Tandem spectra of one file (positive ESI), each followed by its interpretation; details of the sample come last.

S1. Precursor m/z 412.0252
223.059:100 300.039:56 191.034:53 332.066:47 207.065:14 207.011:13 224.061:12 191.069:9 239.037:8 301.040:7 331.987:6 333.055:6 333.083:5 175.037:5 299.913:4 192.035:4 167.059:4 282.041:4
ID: Precursor loses SO3 to 332.066. Ranked ion formulas (unconfirmed): C15H14N3O7S2+ (score 0.23, explains 91%). Retention time: 165 s.

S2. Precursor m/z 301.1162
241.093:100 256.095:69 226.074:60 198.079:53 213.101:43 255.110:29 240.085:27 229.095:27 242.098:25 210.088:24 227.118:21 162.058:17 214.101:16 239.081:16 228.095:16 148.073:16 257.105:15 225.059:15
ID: Ion formula C16H17N2O4+; adduct and structure open. Retention time: 200 s.
Fragment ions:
- 213.101 C13H13N2O+ (C3H4O3 lost)
- 227.118 C14H15N2O+ (C2H2O3 lost)
- 229.095 C13H13N2O2+ (C3H4O2 lost)
- 239.081 C14H11N2O2+ (C2H6O2 lost)
- 255.110 C15H15N2O2+ (CH2O2 lost)
- 256.095 C15H14NO3+ (CH3NO lost)
Ranked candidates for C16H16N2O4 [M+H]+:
- C=CC1=C(C)C(=CC2=NC(=O)C(CCC(=O)O)=C2C)NC1=O 14%
- CCc1cc(=O)n(C)c2c1C(=O)C1=C(NC(O)C=C1C)C2=O 4%
- other 82%

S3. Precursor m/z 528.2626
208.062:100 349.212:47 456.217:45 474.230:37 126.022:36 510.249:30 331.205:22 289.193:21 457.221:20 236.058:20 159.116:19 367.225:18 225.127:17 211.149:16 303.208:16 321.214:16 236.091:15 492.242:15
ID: Tentative composition C26H42NO8S+. Class: Steroids and steroid derivatives. Retention time: 212 s.
Fragment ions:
- 126.022 C2H8NO3S+
- 159.116 C12H15+
- 211.149 C16H19+
- 225.127 C16H17O+
- 236.091 C12H14NO4+
- 289.193 C22H25+
- 303.208 C23H27+
- 349.212 C24H29O2+
- 367.225 C24H31O3+
- 456.217 C26H34NO4S+ (H8O4 lost)
- 474.230 C26H36NO5S+ (3 H2O lost)
- 492.242 C26H38NO6S+ (2 H2O lost)
- 510.249 C26H40NO7S+ (H2O lost)

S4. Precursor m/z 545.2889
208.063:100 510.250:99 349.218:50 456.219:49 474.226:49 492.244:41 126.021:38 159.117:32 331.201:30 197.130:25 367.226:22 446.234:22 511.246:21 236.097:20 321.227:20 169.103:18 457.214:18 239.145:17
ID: Tentative composition C26H45N2O8S+. Another ion of the same compound would help confirm this. Retention time: 214 s.
Fragment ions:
- 126.021 C2H8NO3S+
- 159.117 C12H15+
- 169.103 C10H17S+
- 197.130 C10H17N2O2+
- 208.063 C7H14NO4S+
- 331.201 C19H27N2O3+
- 446.234 C25H36NO4S+ (CH9NO4 lost)
- 456.219 C26H34NO4S+ (H11NO4 lost)
- 457.214 C25H33N2O4S+ (CH12O4 lost)
- 474.226 C26H36NO5S+ (H9NO3 lost)
- 492.244 C26H38NO6S+ (2 H2O + NH3 lost)
- 510.250 C26H40NO7S+ (H2O + NH3 lost)
- 511.246 C25H39N2O7S+ (CH6O lost)

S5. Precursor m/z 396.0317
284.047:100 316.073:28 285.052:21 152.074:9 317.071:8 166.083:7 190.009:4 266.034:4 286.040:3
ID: Tentative composition C15H14N3O6S2+. Retention time: 216 s.
Fragment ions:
- 284.047 C14H10N3O2S+
- 316.073 C15H14N3O3S+ (SO3 lost)

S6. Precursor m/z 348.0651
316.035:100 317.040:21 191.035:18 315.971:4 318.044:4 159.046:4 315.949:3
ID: Tentatively COC(=O)Nc1nc2ccc(S(=O)(=O)c3ccc(O)cc3)cc2[nH]1 (C15H13N3O5S, [M+H]+). Retention time: 217 s.
Fragment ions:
- 316.035 C14H10N3O4S+ (CH4O lost)
Ranked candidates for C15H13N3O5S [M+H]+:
- COC(=O)Nc1nc2ccc(S(=O)(=O)c3ccc(O)cc3)cc2[nH]1 63%
- other 37%

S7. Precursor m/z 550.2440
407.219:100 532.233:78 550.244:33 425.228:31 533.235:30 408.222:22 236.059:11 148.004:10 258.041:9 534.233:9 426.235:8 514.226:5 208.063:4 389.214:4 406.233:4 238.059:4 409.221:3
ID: Ion C26H41NNaO8S+, likely [M+Na]+ of C26H41NO8S; structure open. Retention time: 224 s.
Fragment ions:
- 236.059 C8H14NO5S+
- 532.233 C26H39NNaO7S+ (H2O lost)
- 550.244 C26H41NNaO8S+ (precursor)

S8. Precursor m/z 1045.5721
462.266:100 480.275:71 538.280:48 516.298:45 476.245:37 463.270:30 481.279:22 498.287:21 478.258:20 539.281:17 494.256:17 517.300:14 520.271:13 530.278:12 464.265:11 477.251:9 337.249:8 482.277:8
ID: Tentative composition C52H89N2O15S2+. Another ion of the same compound would help confirm this. Retention time: 245 s.

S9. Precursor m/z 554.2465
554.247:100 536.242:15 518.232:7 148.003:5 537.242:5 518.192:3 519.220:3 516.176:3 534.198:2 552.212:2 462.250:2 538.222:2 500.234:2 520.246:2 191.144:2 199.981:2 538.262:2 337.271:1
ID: Tentative composition C29H36N3O8+. This scan alone may not settle the call. Retention time: 258 s.
Fragment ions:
- 191.144 C13H19O+
- 500.234 C26H34N3O7+ (C3H2O lost)
- 518.232 C29H32N3O6+ (2 H2O lost)
- 536.242 C29H34N3O7+ (H2O lost)
- 538.222 C28H32N3O8+ (CH4 lost)
- 554.247 C29H36N3O8+ (precursor)

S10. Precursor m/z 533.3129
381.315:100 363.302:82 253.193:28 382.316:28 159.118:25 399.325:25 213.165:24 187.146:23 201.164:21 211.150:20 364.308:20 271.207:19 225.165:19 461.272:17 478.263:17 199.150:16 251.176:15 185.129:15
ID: [M+H]+ of C27H48O8S; probably CC(CCCC(C)(O)COS(=O)(=O)O)C1CCC2C3C(O)CC4CC(O)CCC4(C)C3CC(O)C12C or a near isomer. Class: Steroids and steroid derivatives. Retention time: 277 s.
Fragment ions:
- 159.118 C9H19S+
- 199.150 C12H23S+
- 201.164 C15H21+
- 251.176 C19H23+
- 253.193 C19H25+
- 381.315 C24H45OS+
- 399.325 C24H47O2S+
- 461.272 C27H41O4S+ (H8O4 lost)

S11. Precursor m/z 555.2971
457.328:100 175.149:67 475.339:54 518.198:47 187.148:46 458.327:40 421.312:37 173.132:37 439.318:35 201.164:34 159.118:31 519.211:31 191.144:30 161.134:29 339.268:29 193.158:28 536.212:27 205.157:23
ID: Ion C27H48NaO8S+, likely [M+Na]+ of C27H48O8S; structure open. Class: Steroids and steroid derivatives. This scan alone may not settle the call. Retention time: 285 s.
Fragment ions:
- 159.118 C12H15+
- 175.149 C13H19+
- 187.148 C14H19+
- 191.144 C13H19O+
- 201.164 C15H21+
- 439.318 C24H48NaO3S+
- 457.328 C27H46NaO4+ (H2O4S lost)
- 475.339 C27H48NaO5+ (SO3 lost)

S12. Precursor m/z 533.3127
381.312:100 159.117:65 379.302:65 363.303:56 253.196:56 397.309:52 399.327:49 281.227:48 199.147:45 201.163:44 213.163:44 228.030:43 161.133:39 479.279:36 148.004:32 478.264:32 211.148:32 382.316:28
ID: Ion formula C27H49O8S+; adduct and structure open. Class: Steroids and steroid derivatives. Retention time: 287 s.
Fragment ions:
- 159.117 C12H15+
- 161.133 C12H17+
- 199.147 C15H19+
- 201.163 C15H21+
- 211.148 C16H19+
- 213.163 C16H21+
- 397.309 C24H45O2S+
- 399.327 C24H47O2S+
- 479.279 C27H43O5S+ (3 H2O lost)

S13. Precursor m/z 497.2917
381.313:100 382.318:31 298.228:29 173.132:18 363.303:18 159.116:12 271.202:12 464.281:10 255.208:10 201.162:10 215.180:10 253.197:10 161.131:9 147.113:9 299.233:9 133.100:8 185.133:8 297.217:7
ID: Ion formula C27H45O6S+; adduct and structure open. Some main peaks are unassigned, so the spectrum may be mixed. Retention time: 295 s.

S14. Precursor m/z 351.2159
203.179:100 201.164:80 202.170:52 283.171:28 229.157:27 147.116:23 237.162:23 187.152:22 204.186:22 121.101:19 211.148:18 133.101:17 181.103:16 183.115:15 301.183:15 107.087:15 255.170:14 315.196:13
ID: Tentative composition C20H31O5+. Retention time: 304 s.
Fragment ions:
- 107.087 C8H11+
- 121.101 C9H13+
- 133.101 C10H13+
- 147.116 C11H15+
- 183.115 C14H15+
- 201.164 C15H21+
- 203.179 C15H23+
- 229.157 C16H21O+
- 237.162 C18H21+
- 283.171 C19H23O2+ (CH8O3 lost)
- 315.196 C20H27O3+ (2 H2O lost)

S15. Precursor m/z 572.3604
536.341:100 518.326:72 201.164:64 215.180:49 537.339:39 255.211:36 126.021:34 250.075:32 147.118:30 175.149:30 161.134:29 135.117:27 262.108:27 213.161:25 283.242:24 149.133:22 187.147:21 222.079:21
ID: Ion C30H54NO7S+, likely [M+H]+ of C30H53NO7S; structure open. Class: Steroids and steroid derivatives. This scan alone may not settle the call. Retention time: 307 s.
Fragment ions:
- 126.021 C2H8NO3S+
- 135.117 C10H15+
- 149.133 C11H17+
- 175.149 C13H19+
- 187.147 C14H19+
- 201.164 C15H21+
- 213.161 C16H21+
- 215.180 C16H23+
- 222.079 C8H16NO4S+
- 250.075 C9H16NO5S+
- 518.326 C30H48NO4S+ (3 H2O lost)
- 536.341 C30H50NO5S+ (2 H2O lost)
Ranked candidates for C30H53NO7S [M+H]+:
- CC(CCC(C)C1CCC2C3C(O)CC4CC(O)CCC4(C)C3CC(O)C12C)C(C)C(=O)NCCS(=O)(=O)O (in silico) 9%
- CC(C)C(CCC(C)C1CCC2C3C(O)CC4CC(O)CCC4(C)C3CC(O)C12C)C(=O)NCCS(=O)(=O)O (in silico) 3%
- other 88%

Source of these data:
Source given for the study: animalia
Acquired on: maXis
Preparation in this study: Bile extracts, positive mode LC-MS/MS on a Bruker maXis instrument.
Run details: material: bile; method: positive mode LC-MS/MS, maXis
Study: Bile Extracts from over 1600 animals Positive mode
Tags: Bile Acids, Animals, Bile Salts
